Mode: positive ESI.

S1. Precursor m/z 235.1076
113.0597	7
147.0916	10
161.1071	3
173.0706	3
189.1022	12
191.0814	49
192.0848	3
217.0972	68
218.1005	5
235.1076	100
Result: Neutral losses: H2O to 217.0972, CH2O2 to 189.1022. [M+H]+ of C12H14N2O3; best candidate, uncertain: 4-(2-hydroxyethyl)-6,7-dimethyl-1H-quinoxaline-2,3-dione, Cc1cc2[nH]c(=O)c(=O)n(CCO)c2cc1C. It comes off at 2.9 min.
Candidates for C12H14N2O3 [M+H]+, with the chance of each: 4-(2-hydroxyethyl)-6,7-dimethyl-1H-quinoxaline-2,3-dione, Cc1cc2[nH]c(=O)c(=O)n(CCO)c2cc1C (56%); something else (44%)

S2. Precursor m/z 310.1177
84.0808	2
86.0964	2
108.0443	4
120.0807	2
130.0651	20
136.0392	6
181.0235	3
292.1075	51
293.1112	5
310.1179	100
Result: Neutral losses: H2O to 292.1075. Likely formula C17H15N3O3 ([M+H]+, ion C17H16N3O3+). It comes off at 2.9 min.

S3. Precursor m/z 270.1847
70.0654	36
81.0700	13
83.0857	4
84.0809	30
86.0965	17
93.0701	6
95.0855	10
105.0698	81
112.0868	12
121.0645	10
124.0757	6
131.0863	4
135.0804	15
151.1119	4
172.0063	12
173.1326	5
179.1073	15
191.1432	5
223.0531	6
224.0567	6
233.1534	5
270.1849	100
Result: Likely formula C18H23NO ([M+H]+, ion C18H24NO+). It comes off at 2.9 min.

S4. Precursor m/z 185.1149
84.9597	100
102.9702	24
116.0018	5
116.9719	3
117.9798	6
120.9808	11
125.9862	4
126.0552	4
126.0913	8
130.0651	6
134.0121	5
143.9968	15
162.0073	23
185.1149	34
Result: Small ions: 126.0913 C7H12NO+. It comes off at 2.9 min.

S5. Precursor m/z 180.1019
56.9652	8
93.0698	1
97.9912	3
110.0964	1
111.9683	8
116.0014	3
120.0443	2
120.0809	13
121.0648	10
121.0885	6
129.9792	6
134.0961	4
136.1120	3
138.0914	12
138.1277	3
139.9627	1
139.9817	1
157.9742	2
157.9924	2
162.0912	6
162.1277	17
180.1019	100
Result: Neutral losses: H2O to 162.0912, C2H2O to 138.0914, CH2O2 to 134.0961, C2H4O2 to 120.0809. Likely formula C10H13NO2 ([M+H]+, ion C10H14NO2+). It comes off at 2.9 min.

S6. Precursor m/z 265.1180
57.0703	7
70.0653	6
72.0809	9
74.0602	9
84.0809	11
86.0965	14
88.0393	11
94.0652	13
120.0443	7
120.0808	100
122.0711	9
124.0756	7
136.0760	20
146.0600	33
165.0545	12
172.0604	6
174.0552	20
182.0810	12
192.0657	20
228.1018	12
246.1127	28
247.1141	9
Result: Neutral losses: C3H9NO2 to 174.0552, C5H7NO3 to 136.0760. Likely formula C13H16N2O4 ([M+H]+, ion C13H17N2O4+). It comes off at 2.9 min.

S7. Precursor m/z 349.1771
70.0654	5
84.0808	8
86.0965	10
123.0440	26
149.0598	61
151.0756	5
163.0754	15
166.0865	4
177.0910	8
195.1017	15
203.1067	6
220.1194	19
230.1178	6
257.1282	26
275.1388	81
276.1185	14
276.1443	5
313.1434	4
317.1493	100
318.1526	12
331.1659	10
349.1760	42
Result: Neutral losses: H2O to 331.1659. Small ions: 123.0440 C7H7O2+, 86.0965 C5H12N+, 84.0808 C5H10N+. Formula candidates: C18H25N2O5+ (score 0.23, explains 81%). It comes off at 2.9 min.

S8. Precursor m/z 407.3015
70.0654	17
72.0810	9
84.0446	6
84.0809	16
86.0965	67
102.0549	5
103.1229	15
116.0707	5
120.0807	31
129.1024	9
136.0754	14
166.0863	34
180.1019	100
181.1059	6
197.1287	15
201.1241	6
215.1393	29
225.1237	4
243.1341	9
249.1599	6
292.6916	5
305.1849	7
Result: Small ions: 129.1024 C6H13N2O+, 120.0807 C8H10N+, 103.1229 C5H15N2+, 86.0965 C5H12N+, 84.0809 C5H10N+, 84.0446 C4H6NO+, 72.0810 C4H10N+, 70.0654 C4H8N+. Often a marker: 120.0807 (phenylalanine immonium), 86.0965 (leucine or isoleucine immonium), 84.0809 (lysine or pipecolate immonium); isomers are possible. Formula candidates: C22H39N4O3+ (score 0.49, explains 90%). It comes off at 3.0 min.

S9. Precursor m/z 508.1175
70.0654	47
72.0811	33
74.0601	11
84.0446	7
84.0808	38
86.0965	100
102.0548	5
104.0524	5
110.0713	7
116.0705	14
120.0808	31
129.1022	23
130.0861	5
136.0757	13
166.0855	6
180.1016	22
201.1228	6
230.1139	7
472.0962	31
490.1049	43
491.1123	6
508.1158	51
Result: Neutral losses: 2 H2O to 472.0962. Small ions: 136.0757 C8H10NO+, 129.1022 C6H13N2O+, 120.0808 C8H10N+, 116.0705 C5H10NO2+, 86.0965 C5H12N+, 84.0808 C5H10N+, 72.0811 C4H10N+, 70.0654 C4H8N+. Often a marker: 120.0808 (phenylalanine immonium), 86.0965 (leucine or isoleucine immonium), 84.0808 (lysine or pipecolate immonium); isomers are possible. Formula candidates: C25H22N3O7S+ (score 0.43, explains 100%). It comes off at 3.0 min.

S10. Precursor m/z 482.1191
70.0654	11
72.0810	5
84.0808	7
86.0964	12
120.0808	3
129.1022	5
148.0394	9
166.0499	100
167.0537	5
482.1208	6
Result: Small ions: 129.1022 C6H13N2O+, 86.0964 C5H12N+, 84.0808 C5H10N+, 72.0810 C4H10N+, 70.0654 C4H8N+. Formula candidates: C23H20N3O9+ (score 0.50, explains 100%). The first would be C23H19N3O9 as [M+H]+. It comes off at 3.0 min.

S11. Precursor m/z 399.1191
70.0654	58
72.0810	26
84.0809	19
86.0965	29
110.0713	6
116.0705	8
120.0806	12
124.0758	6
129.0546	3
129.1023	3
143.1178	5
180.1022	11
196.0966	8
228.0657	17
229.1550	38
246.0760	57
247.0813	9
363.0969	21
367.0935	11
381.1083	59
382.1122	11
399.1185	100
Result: Neutral losses: H2O to 381.1083, CH4O to 367.0935. Small ions: 124.0758 C7H10NO+, 120.0806 C8H10N+, 116.0705 C5H10NO2+, 86.0965 C5H12N+, 84.0809 C5H10N+, 72.0810 C4H10N+, 70.0654 C4H8N+. Often a marker: 120.0806 (phenylalanine immonium), 86.0965 (leucine or isoleucine immonium), 84.0809 (lysine or pipecolate immonium); isomers are possible. Formula candidates: C20H19N2O7+ (score 0.64, explains 86%). The first would be C20H18N2O7 as [M+H]+. It comes off at 3.0 min.

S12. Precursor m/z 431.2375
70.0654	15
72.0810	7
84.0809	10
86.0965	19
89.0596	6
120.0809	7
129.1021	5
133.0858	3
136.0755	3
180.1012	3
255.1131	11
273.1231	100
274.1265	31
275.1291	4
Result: Small ions: 120.0809 C8H10N+, 89.0596 C4H9O2+, 86.0965 C5H12N+, 84.0809 C5H10N+, 72.0810 C4H10N+, 70.0654 C4H8N+. Often a marker: 86.0965 (leucine or isoleucine immonium), 70.0654 (proline immonium); isomers are possible. It comes off at 3.0 min.

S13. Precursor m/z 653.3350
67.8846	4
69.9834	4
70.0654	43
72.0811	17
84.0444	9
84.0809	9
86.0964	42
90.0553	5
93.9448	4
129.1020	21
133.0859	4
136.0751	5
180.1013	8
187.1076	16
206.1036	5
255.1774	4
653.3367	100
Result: Small ions: 133.0859 C6H13O3+, 90.0553 C3H8NO2+, 86.0964 C5H12N+, 84.0809 C5H10N+, 84.0444 C4H6NO+, 72.0811 C4H10N+, 70.0654 C4H8N+. Often a marker: 86.0964 (leucine or isoleucine immonium), 84.0809 (lysine or pipecolate immonium), 84.0444 (glutamate or glutamine fragment); isomers are possible. It comes off at 3.0 min.

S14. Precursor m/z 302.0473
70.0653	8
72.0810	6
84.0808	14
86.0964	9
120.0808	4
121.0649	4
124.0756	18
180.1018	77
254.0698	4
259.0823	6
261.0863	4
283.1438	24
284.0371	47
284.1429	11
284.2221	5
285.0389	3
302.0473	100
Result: Neutral losses: H2O to 284.0371. Small ions: 121.0649 C8H9O+, 86.0964 C5H12N+, 84.0808 C5H10N+, 72.0810 C4H10N+, 70.0653 C4H8N+. Often a marker: 84.0808 (lysine or pipecolate immonium); isomers are possible. It comes off at 3.0 min.

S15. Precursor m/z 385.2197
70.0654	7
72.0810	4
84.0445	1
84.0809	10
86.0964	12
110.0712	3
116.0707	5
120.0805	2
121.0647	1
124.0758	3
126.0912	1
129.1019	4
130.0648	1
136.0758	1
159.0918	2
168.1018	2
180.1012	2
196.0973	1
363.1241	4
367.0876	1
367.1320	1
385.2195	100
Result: Small ions: 159.0918 C10H11N2+, 124.0758 C7H10NO+, 116.0707 C5H10NO2+, 110.0712 C5H8N3+, 86.0964 C5H12N+, 84.0809 C5H10N+, 72.0810 C4H10N+, 70.0654 C4H8N+. Often a marker: 159.0918 (tryptophan immonium), 110.0712 (histidine immonium), 86.0964 (leucine or isoleucine immonium); isomers are possible. Formula candidates: C16H29N6O5+ (score 0.67, explains 88%). The first would be C16H28N6O5 as [M+H]+. It comes off at 3.1 min.

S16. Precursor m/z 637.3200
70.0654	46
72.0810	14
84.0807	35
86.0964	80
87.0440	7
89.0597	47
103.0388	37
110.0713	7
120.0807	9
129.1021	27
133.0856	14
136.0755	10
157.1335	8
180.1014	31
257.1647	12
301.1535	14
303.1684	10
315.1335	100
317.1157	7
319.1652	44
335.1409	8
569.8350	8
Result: Small ions: 157.1335 C8H17N2O+, 120.0807 C8H10N+, 103.0388 C4H7O3+, 89.0597 C4H9O2+, 86.0964 C5H12N+, 84.0807 C5H10N+, 72.0810 C4H10N+, 70.0654 C4H8N+. Often a marker: 89.0597 (polyethylene glycol unit), 86.0964 (leucine or isoleucine immonium), 84.0807 (lysine or pipecolate immonium); isomers are possible. It comes off at 3.1 min.

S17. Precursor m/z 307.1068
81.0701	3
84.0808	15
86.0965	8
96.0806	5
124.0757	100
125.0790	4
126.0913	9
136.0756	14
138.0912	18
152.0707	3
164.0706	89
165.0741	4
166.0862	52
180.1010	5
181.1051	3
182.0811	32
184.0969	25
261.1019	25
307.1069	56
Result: Neutral losses: CH2O2 to 261.1019. Tentative composition C18H15N2O3+. It comes off at 3.1 min.

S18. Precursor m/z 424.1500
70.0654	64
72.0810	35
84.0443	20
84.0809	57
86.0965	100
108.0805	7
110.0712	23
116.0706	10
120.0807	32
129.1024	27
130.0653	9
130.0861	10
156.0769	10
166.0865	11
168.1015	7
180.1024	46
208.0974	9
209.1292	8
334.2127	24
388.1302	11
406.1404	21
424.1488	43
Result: Neutral losses: H2O to 406.1404, 2 H2O to 388.1302. Small ions: 129.1024 C6H13N2O+, 120.0807 C8H10N+, 110.0712 C5H8N3+, 86.0965 C5H12N+, 84.0809 C5H10N+, 84.0443 C4H6NO+, 72.0810 C4H10N+, 70.0654 C4H8N+. Often a marker: 120.0807 (phenylalanine immonium), 110.0712 (histidine immonium), 86.0965 (leucine or isoleucine immonium); isomers are possible. Formula candidates: C22H22N3O6+ (score 0.87, explains 95%). The first would be C22H21N3O6 as [M+H]+. It comes off at 3.1 min.

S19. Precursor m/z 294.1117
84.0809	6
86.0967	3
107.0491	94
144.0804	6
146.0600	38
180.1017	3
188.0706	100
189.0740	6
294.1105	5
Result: Tentative composition C18H16NO3+. It comes off at 3.2 min.

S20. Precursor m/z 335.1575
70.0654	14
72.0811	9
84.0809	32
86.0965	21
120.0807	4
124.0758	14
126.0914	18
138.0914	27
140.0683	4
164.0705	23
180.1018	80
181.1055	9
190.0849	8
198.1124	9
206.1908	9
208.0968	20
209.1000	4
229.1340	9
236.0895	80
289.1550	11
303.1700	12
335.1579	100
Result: Likely formula C15H24N2O5 ([M+Na]+, ion C15H24N2NaO5+). Class: Carboxylic acids and derivatives. Another ion of the same compound would help confirm this. It comes off at 3.2 min.

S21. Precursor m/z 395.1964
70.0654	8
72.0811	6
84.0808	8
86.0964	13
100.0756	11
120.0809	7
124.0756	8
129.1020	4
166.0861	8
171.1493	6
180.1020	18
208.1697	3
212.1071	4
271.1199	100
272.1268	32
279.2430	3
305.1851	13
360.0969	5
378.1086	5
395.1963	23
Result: Tentative composition C23H27N2O4+. This spectrum alone may not be enough to confirm it. It comes off at 3.2 min.

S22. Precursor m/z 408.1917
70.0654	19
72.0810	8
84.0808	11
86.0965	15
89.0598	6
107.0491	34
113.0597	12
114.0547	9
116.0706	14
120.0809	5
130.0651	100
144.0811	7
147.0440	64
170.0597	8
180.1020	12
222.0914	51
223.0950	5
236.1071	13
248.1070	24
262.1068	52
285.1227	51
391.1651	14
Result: Neutral losses: NH3 to 391.1651. Tentative composition C23H26N3O4+. It comes off at 3.2 min.

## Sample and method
Species: Homo sapiens
Acquired on: Q Exactive
Preparation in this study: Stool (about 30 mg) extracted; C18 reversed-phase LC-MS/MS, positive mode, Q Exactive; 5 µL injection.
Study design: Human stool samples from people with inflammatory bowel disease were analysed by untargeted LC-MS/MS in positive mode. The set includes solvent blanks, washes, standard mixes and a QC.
Sample metadata: material: feces; clinical group: inflammatory bowel disease; method: C18 reversed-phase, positive mode, Q Exactive
Dataset: SEED - Hyperbaric
